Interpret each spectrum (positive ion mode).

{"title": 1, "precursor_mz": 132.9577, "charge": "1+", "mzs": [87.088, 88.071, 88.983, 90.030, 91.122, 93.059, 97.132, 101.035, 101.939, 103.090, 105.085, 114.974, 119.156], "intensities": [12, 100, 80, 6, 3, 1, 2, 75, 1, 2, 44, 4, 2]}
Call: Reads as inorganic or metal-containing ion. A better scan would help confirm this. Retention 9.9 min.

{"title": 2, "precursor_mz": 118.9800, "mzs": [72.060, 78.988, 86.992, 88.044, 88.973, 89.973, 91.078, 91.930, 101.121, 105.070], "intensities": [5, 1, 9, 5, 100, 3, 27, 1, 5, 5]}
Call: Reads as inorganic or metal-containing ion. A better scan would help confirm this. Retention 10.0 min.

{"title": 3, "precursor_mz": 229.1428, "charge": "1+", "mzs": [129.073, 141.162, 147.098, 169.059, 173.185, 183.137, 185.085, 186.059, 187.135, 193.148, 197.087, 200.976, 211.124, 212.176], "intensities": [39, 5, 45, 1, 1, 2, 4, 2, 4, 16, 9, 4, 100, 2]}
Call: Composition C12H21O4+; not identified further. A better scan would help confirm this. Some main peaks are unassigned, so the spectrum may be mixed. Retention 10.0 min.

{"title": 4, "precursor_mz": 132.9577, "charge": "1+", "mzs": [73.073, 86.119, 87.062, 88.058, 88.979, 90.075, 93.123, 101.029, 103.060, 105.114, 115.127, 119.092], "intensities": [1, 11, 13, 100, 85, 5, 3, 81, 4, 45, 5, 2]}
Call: Reads as inorganic or metal-containing ion. A better scan would help confirm this. Retention 10.0 min.

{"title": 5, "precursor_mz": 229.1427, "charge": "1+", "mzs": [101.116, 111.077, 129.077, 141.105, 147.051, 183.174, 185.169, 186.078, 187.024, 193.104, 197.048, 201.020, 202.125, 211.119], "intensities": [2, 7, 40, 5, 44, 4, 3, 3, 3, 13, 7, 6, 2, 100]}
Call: Composition C12H21O4+; not identified further. A better scan would help confirm this. Some main peaks are unassigned, so the spectrum may be mixed. Retention 10.0 min.

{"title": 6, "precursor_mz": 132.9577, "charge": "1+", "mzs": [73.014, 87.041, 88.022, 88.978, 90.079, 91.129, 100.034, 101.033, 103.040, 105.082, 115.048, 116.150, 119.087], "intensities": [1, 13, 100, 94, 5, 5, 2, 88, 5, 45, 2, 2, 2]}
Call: Reads as inorganic or metal-containing ion. A better scan would help confirm this. Retention 10.0 min.

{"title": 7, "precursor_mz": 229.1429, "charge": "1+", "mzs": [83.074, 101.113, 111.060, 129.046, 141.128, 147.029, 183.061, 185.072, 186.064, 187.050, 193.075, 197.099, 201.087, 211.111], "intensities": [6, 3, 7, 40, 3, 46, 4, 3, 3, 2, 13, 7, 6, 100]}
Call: Tentative composition C12H21O4+. A better scan would help confirm this. Some main peaks are unassigned, so the spectrum may be mixed. Retention 10.0 min.

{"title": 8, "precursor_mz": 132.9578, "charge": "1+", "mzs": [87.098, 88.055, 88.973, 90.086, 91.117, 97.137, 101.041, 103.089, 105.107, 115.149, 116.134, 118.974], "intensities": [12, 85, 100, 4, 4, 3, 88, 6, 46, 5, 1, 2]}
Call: Reads as inorganic or metal-containing ion. A better scan would help confirm this. Retention 10.0 min.

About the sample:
Organism: Homo sapiens
Acquired on: LTQ Orbitrap Velos (Thermo Scientific)
Preparation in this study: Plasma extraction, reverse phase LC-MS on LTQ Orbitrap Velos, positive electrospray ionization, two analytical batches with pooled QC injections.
Material: maternal plasma
Title: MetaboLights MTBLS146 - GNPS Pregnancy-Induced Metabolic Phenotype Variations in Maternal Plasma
Keywords: Homo sapiens
